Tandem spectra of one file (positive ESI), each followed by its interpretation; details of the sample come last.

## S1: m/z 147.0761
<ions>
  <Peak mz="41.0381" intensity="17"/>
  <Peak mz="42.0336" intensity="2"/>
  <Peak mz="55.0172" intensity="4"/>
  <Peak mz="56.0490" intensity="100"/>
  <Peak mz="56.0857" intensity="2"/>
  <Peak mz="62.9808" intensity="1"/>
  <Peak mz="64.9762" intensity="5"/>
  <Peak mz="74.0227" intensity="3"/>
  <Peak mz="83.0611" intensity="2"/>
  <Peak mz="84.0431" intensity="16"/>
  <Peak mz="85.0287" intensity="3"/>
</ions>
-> Peaks explained: 56.0490 C3H6N+, 41.0381 C3H5+. [M+H]+ of C5H10N2O3, probably Glutamine, NC(=O)CCC(N)C(=O)O. Class: Carboxylic acids and derivatives. Estimated probability 0.88. RT 67 s.
Chance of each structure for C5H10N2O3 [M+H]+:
  0.88 Glutamine, NC(=O)CCC(N)C(=O)O
  0.12 none of these

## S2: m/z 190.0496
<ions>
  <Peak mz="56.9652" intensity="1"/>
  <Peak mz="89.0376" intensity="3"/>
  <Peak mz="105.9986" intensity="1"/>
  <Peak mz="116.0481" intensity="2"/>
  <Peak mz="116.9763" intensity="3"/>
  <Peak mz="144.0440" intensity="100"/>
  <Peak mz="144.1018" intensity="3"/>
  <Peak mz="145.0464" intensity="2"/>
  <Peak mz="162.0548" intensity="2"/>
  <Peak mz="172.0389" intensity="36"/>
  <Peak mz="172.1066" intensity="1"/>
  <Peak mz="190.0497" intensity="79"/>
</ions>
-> Mass differences fit H2O to 172.0389, CH2O2 to 144.0440. Main product ions: 172.0389 C10H6NO2+, 144.0440 C9H6NO+. [M+H]+ of C10H7NO3, probably Kynurenic acid, O=C(O)c1cc(=O)c2ccccc2[nH]1. Estimated probability 0.78. RT 68 s.
Chance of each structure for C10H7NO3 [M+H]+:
  0.78 Kynurenic acid, O=C(O)c1cc(=O)c2ccccc2[nH]1
  0.04 8-hydroxy-2-quinolinecarboxylic acid, O=C(O)c1ccc2cccc(O)c2n1
  0.18 none of these

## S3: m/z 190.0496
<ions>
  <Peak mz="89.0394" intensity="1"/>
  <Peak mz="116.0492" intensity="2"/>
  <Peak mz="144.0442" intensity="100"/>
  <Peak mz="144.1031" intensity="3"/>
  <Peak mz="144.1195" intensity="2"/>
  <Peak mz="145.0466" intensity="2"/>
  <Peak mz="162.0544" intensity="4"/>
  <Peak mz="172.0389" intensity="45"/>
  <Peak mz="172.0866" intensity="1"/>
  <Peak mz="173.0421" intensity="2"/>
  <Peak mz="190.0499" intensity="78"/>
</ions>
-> Mass differences fit H2O to 172.0389, CH2O2 to 144.0442. Peaks explained: 172.0389 C10H6NO2+, 144.0442 C9H6NO+. [M+H]+ of C10H7NO3, probably Kynurenic acid, O=C(O)c1cc(=O)c2ccccc2[nH]1. Estimated probability 0.78. RT 71 s.
Chance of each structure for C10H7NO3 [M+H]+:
  0.78 Kynurenic acid, O=C(O)c1cc(=O)c2ccccc2[nH]1
  0.04 8-hydroxy-2-quinolinecarboxylic acid, O=C(O)c1ccc2cccc(O)c2n1
  0.18 none of these

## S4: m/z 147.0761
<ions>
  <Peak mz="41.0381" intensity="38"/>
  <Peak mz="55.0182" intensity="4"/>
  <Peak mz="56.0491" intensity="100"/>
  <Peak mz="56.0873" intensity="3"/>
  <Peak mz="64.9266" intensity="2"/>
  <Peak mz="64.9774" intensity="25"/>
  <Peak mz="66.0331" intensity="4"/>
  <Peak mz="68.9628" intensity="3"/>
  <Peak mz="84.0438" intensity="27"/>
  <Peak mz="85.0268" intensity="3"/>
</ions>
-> Fragment formulas: 84.0438 C4H6NO+, 56.0491 C3H6N+, 41.0381 C3H5+. [M+H]+ of C5H10N2O3, probably Glutamine, NC(=O)CCC(N)C(=O)O. Class: Carboxylic acids and derivatives. Estimated probability 0.87. RT 72 s.
Chance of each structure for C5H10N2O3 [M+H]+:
  0.87 Glutamine, NC(=O)CCC(N)C(=O)O
  0.13 none of these

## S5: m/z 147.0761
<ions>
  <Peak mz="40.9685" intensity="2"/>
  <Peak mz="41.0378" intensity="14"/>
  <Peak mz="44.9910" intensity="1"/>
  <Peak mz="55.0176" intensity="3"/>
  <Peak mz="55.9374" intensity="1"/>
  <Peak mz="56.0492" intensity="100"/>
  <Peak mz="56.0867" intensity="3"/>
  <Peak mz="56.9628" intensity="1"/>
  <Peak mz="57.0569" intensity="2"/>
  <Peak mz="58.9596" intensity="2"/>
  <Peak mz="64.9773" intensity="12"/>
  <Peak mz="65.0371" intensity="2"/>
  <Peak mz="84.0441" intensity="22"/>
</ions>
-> Fragment formulas: 84.0441 C4H6NO+, 56.0492 C3H6N+, 41.0378 C3H5+. [M+H]+ of C5H10N2O3, probably Glutamine, NC(=O)CCC(N)C(=O)O. Class: Carboxylic acids and derivatives. Estimated probability 0.87. RT 75 s.
Chance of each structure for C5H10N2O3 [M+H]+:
  0.87 Glutamine, NC(=O)CCC(N)C(=O)O
  0.13 none of these

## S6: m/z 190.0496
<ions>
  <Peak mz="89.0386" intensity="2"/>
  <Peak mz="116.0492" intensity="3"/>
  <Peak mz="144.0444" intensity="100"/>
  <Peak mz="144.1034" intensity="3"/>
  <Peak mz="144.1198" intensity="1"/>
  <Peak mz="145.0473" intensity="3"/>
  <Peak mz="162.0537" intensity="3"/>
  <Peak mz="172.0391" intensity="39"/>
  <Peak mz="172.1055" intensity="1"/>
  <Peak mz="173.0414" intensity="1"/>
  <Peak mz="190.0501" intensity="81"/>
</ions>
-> Mass differences fit H2O to 172.0391, CH2O2 to 144.0444. Fragments: 172.0391 C10H6NO2+, 144.0444 C9H6NO+. [M+H]+ of C10H7NO3, probably Kynurenic acid, O=C(O)c1cc(=O)c2ccccc2[nH]1. Estimated probability 0.78. RT 76 s.
Chance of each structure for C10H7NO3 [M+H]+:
  0.78 Kynurenic acid, O=C(O)c1cc(=O)c2ccccc2[nH]1
  0.04 8-hydroxy-2-quinolinecarboxylic acid, O=C(O)c1ccc2cccc(O)c2n1
  0.18 none of these

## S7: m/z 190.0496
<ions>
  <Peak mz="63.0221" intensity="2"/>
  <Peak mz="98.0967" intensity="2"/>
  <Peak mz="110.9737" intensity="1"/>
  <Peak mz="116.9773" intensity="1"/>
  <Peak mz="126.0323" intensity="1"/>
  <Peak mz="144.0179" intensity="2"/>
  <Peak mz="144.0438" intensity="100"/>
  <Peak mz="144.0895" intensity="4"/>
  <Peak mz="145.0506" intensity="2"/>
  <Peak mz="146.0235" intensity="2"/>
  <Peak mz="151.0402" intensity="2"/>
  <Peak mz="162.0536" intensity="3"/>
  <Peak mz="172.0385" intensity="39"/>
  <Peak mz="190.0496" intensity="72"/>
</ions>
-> Mass differences fit H2O to 172.0385, CH2O2 to 144.0438. Fragments: 172.0385 C10H6NO2+, 144.0438 C9H6NO+. [M+H]+ of C10H7NO3, probably Kynurenic acid, O=C(O)c1cc(=O)c2ccccc2[nH]1. Estimated probability 0.78. RT 78 s.
Chance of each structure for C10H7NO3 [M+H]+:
  0.78 Kynurenic acid, O=C(O)c1cc(=O)c2ccccc2[nH]1
  0.04 8-hydroxy-2-quinolinecarboxylic acid, O=C(O)c1ccc2cccc(O)c2n1
  0.18 none of these

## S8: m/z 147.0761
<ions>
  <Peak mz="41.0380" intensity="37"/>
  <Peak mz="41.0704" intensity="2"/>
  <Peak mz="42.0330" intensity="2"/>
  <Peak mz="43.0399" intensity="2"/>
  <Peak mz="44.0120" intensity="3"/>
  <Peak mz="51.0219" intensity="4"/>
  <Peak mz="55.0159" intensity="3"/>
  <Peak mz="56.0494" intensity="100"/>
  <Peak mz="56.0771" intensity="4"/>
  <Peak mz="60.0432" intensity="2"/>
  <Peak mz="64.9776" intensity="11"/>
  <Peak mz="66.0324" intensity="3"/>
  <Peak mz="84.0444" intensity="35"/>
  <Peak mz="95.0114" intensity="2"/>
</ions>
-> Fragment formulas: 84.0444 C4H6NO+, 56.0494 C3H6N+, 41.0380 C3H5+. [M+H]+ of C5H10N2O3, probably Glutamine, NC(=O)CCC(N)C(=O)O. Class: Carboxylic acids and derivatives. Estimated probability 0.87. RT 81 s.
Chance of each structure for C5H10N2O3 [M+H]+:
  0.87 Glutamine, NC(=O)CCC(N)C(=O)O
  0.13 none of these

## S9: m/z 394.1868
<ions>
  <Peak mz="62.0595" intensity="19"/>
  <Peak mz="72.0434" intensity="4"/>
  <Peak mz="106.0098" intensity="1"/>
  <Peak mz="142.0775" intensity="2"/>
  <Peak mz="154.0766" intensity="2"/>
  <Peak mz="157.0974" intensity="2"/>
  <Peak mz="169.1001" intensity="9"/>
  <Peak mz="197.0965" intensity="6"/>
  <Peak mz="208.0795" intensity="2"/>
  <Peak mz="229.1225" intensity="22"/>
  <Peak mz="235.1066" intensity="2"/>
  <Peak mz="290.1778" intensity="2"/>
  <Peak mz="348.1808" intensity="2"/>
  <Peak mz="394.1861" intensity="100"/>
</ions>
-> Fragments with one fitting formula: 169.1001 C13H13+, 62.0595 C2H8NO+. RT 82 s.

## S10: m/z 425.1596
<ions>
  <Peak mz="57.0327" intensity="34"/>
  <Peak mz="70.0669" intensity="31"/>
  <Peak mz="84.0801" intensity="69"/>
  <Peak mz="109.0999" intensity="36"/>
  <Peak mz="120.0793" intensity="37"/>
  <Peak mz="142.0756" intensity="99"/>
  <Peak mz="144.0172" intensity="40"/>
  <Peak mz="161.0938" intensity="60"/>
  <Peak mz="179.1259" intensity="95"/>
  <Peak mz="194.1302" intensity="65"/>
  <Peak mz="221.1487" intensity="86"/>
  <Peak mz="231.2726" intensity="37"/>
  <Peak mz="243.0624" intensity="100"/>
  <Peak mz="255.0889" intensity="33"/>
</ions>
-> Fragments with one fitting formula: 84.0801 C5H10N+, 57.0327 C3H5O+. RT 84 s.

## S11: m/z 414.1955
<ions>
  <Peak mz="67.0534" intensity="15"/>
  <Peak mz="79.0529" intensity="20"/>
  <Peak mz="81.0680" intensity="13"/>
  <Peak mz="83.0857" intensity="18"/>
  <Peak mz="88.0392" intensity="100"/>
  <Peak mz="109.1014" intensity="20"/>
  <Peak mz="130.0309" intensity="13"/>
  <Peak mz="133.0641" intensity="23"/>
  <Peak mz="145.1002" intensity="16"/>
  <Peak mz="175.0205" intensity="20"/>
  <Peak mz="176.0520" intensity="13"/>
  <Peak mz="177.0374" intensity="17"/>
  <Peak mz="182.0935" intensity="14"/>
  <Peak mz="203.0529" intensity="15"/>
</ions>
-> Fragments with one fitting formula: 145.1002 C11H13+, 109.1014 C8H13+, 88.0392 C3H6NO2+, 83.0857 C6H11+. RT 84 s.

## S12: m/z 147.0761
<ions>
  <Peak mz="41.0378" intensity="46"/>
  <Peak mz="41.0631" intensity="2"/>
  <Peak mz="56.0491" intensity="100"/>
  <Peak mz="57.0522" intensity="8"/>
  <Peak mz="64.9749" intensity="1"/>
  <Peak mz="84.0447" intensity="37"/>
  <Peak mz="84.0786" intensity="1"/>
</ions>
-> Fragments: 84.0447 C4H6NO+, 56.0491 C3H6N+, 41.0378 C3H5+. [M+H]+ of C5H10N2O3, probably Glutamine, NC(=O)CCC(N)C(=O)O. Class: Carboxylic acids and derivatives. Estimated probability 0.88. RT 89 s.
Chance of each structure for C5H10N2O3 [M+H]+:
  0.88 Glutamine, NC(=O)CCC(N)C(=O)O
  0.12 none of these

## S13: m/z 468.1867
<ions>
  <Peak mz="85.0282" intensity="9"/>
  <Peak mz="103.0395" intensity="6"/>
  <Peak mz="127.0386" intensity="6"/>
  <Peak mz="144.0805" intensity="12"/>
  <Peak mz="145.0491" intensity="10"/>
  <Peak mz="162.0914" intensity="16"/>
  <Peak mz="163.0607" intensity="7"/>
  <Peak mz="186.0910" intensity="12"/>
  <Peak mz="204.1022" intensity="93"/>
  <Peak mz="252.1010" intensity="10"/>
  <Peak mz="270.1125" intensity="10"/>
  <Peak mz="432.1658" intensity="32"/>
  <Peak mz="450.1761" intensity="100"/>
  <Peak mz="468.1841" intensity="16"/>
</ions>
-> Mass differences fit H2O to 450.1761, 2 H2O to 432.1658, C12H20O10 to 144.0805. Assigned ions: 204.1022 C12H14NO2+, 186.0910 C12H12NO+, 162.0914 C10H12NO+. Ion C22H30NO10+, likely [M+H]+ of C22H29NO10; structure open. Estimated probability 0.98. RT 89 s.
Chance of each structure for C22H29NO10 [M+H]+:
  0.22 CC(O)(CC(=O)O)CC(=O)OCC1OC(OCCc2c[nH]c3ccccc23)C(O)C(O)C1O (in silico)
  0.78 none of these

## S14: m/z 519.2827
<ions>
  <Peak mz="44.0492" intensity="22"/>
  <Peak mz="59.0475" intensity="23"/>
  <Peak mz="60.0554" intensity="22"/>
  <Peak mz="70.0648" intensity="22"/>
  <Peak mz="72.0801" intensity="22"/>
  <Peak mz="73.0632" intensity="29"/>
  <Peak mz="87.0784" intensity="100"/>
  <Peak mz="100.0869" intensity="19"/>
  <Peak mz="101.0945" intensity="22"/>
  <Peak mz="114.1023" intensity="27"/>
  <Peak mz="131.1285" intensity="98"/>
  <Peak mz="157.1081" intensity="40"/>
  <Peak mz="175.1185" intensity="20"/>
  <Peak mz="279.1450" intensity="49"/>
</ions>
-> Fragments with one fitting formula: 157.1081 C6H13N4O+, 131.1285 C5H15N4+, 114.1023 C5H12N3+, 72.0801 C4H10N+, 44.0492 C2H6N+. RT 91 s.

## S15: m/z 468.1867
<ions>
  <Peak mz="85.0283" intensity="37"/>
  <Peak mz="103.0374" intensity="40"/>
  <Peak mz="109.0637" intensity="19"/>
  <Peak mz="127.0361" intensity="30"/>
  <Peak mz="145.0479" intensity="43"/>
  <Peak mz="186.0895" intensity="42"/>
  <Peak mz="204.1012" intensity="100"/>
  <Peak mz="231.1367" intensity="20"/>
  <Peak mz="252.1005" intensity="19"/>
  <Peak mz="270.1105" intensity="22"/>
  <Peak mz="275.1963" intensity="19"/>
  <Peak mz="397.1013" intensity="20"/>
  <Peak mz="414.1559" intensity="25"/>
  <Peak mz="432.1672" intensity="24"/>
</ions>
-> Ion formula C22H30NO10+; adduct and structure open. A better scan would help confirm this. RT 92 s.

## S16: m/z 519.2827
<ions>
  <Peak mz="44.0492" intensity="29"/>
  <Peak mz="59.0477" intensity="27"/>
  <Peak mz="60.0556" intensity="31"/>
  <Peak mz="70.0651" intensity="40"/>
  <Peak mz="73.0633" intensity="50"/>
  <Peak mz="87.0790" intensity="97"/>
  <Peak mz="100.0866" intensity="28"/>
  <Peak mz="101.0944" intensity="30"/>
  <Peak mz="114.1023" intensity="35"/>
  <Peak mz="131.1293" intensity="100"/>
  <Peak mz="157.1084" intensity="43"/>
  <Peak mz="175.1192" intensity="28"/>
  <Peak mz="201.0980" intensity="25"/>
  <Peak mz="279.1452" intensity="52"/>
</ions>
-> Fragments with one fitting formula: 131.1293 C5H15N4+, 114.1023 C5H12N3+, 100.0866 C4H10N3+, 70.0651 C4H8N+, 44.0492 C2H6N+. RT 93 s.

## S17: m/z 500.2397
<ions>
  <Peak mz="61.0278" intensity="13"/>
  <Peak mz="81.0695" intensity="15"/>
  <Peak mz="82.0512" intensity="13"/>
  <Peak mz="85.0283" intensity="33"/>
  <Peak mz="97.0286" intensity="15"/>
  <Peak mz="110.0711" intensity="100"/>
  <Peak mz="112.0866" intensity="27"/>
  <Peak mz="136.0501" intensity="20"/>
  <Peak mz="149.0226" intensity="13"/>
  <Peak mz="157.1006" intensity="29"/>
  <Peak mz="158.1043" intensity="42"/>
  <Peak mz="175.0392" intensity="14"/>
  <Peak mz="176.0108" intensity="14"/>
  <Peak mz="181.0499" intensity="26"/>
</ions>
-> Best ion formula, uncertain: C26H34N3O7+. A better scan would help confirm this. Estimated probability 0.83. RT 94 s.

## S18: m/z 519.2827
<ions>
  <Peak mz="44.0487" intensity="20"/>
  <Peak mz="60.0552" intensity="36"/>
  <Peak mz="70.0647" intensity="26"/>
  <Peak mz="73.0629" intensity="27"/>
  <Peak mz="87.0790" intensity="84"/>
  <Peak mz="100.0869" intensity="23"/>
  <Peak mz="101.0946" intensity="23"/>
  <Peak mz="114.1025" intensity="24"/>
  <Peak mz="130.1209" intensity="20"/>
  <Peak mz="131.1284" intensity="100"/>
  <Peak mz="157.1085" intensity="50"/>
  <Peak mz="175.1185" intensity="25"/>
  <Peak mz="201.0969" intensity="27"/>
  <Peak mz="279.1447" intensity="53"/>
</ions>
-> Fragments with one fitting formula: 131.1284 C5H15N4+, 114.1025 C5H12N3+, 100.0869 C4H10N3+, 70.0647 C4H8N+, 44.0487 C2H6N+. RT 95 s.

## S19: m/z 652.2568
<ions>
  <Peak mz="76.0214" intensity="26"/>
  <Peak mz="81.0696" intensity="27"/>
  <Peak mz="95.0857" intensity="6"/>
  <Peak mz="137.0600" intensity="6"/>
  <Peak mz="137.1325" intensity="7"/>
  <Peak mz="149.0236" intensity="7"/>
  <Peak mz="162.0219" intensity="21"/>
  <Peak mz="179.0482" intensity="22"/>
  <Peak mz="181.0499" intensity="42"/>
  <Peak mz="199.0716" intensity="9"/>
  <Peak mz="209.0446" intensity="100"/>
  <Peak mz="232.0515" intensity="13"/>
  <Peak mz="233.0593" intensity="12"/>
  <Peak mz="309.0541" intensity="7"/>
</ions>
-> Fragments with one fitting formula: 137.1325 C10H17+, 95.0857 C7H11+, 81.0696 C6H9+. RT 96 s.

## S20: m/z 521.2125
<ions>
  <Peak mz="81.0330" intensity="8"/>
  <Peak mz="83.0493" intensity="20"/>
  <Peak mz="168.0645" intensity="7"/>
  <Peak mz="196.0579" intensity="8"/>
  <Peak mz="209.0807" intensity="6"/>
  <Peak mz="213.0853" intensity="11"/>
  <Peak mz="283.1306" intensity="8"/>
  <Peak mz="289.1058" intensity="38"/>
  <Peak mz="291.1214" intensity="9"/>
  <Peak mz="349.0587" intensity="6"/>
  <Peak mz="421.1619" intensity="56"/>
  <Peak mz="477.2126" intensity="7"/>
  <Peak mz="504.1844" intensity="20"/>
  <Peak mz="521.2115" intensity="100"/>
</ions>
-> Mass differences fit NH3 to 504.1844. Fragments with one fitting formula: 83.0493 C5H7O+, 81.0330 C5H5O+. RT 96 s.

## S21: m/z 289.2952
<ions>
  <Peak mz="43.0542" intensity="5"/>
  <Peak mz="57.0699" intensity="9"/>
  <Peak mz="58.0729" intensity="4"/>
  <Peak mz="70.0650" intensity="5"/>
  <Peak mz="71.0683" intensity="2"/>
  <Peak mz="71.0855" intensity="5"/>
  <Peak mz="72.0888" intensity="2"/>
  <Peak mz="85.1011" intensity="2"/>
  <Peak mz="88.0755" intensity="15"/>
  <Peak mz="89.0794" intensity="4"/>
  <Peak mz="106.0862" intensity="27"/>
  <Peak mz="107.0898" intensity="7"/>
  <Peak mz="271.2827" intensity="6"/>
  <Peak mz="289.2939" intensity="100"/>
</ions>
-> Fragments with one fitting formula: 88.0755 C4H10NO+, 71.0855 C5H11+, 70.0650 C4H8N+, 57.0699 C4H9+, 43.0542 C3H7+. RT 98 s.

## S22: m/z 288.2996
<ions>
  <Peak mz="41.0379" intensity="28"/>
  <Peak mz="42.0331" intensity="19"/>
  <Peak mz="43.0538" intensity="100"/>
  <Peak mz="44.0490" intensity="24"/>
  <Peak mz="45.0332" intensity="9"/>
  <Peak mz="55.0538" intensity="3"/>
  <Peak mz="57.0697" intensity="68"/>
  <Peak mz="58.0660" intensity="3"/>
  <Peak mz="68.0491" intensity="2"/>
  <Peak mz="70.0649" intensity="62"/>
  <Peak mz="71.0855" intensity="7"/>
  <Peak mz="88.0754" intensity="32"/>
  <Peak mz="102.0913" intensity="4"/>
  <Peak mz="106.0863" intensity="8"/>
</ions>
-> Fragments with one fitting formula: 88.0754 C4H10NO+, 70.0649 C4H8N+, 57.0697 C4H9+, 43.0538 C3H7+, 41.0379 C3H5+. Tentative formulas, best first: C16H38N3O+ (93% of fragment height). RT 99 s.

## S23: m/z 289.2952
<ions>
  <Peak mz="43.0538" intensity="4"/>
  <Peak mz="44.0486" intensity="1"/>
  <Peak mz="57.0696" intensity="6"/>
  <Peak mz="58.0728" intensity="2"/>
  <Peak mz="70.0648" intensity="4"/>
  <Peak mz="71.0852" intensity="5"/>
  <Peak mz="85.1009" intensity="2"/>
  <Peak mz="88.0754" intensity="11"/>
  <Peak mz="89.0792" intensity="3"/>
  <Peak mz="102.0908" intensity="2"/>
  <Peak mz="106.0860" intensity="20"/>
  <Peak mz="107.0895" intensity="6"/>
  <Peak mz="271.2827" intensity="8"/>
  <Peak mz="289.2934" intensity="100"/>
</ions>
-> Fragments with one fitting formula: 88.0754 C4H10NO+, 71.0852 C5H11+, 70.0648 C4H8N+, 57.0696 C4H9+, 43.0538 C3H7+. RT 100 s.

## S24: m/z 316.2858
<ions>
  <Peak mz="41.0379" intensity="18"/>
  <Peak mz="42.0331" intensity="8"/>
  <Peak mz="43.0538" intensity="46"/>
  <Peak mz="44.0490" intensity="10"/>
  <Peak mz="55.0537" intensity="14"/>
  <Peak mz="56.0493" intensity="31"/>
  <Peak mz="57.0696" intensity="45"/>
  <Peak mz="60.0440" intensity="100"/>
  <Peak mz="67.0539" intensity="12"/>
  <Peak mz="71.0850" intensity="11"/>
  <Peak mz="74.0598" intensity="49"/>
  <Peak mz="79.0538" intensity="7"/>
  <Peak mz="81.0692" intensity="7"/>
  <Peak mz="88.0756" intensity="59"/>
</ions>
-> Main product ions: 88.0756 C4H10NO+, 74.0598 C3H8NO+, 60.0440 C2H6NO+, 57.0696 C4H9+, 56.0493 C3H6N+, 43.0538 C3H7+. Ion C18H38NO3+, likely [M+H]+ of C18H37NO3; structure open. Estimated probability 0.76. RT 100 s.

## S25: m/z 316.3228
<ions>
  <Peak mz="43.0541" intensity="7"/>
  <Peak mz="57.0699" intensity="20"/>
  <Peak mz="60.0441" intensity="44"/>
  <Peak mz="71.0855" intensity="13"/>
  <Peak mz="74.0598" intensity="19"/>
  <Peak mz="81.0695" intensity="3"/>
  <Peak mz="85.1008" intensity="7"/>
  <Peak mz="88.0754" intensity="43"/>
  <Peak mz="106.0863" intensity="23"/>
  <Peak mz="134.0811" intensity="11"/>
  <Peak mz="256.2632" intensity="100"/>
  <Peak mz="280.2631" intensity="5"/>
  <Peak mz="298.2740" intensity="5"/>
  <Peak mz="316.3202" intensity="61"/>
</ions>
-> Fragments with one fitting formula: 106.0863 C4H12NO2+, 88.0754 C4H10NO+, 74.0598 C3H8NO+, 60.0441 C2H6NO+, 57.0699 C4H9+. RT 100 s.

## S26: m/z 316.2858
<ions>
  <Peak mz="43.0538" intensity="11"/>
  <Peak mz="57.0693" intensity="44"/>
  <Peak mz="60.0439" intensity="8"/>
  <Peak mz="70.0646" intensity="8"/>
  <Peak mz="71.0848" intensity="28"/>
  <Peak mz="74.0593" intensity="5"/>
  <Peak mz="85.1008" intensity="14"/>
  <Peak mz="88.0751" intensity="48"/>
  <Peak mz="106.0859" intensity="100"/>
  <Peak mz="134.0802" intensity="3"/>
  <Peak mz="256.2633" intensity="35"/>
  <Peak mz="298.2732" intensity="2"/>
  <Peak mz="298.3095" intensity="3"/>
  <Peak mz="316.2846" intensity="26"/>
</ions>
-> Mass differences fit C2H4O2 to 256.2633. Fragments: 106.0859 C4H12NO2+, 88.0751 C4H10NO+, 57.0693 C4H9+. Ion C18H38NO3+, likely [M+H]+ of C18H37NO3; structure open. Estimated probability 0.71. RT 102 s.
Chance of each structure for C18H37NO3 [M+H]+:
  0.25 N,N-bis(2-hydroxyethyl)tetradecanamide, CCCCCCCCCCCCCC(=O)N(CCO)CCO
  0.75 none of these

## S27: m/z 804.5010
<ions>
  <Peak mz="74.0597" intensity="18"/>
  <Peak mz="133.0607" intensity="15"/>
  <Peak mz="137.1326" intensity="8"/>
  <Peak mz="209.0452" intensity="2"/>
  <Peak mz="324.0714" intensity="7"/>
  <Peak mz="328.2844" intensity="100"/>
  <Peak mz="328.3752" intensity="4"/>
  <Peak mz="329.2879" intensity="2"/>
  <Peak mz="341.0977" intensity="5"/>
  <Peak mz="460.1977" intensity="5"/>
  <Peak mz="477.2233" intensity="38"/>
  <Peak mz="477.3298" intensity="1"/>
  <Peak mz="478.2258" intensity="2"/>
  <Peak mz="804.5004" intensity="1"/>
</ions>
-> Fragments with one fitting formula: 137.1326 C10H17+, 74.0597 C3H8NO+. RT 106 s.

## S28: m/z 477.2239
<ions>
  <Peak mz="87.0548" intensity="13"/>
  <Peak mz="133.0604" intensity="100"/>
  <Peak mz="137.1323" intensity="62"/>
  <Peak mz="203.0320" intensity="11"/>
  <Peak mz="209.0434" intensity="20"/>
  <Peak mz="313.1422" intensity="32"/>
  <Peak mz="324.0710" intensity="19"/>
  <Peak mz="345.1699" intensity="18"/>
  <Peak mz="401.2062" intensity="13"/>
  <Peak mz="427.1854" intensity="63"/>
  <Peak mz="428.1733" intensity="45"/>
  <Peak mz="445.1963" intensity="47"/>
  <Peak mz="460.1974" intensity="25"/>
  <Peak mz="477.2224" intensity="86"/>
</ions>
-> Mass differences fit NH3 to 460.1974, CH4O to 445.1963. Best ion formula, uncertain: C24H33N2O8+. A better scan would help confirm this. Estimated probability 0.76. RT 108 s.

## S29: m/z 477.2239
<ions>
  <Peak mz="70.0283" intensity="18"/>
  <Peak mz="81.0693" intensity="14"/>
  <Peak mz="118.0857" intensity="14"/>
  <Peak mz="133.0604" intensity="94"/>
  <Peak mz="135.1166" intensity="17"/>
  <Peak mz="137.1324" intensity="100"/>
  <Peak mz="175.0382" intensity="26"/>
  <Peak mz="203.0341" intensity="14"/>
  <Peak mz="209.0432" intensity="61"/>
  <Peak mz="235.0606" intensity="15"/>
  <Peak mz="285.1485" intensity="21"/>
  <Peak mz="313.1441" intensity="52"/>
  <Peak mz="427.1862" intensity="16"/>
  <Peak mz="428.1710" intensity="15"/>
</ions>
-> Best ion formula, uncertain: C24H33N2O8+. A better scan would help confirm this. Estimated probability 0.58. RT 108 s.

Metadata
Organism or sample type: Thapsia garganica
Preparation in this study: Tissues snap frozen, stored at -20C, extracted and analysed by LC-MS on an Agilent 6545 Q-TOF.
Data set: Thapsia Chemical Defense
Repository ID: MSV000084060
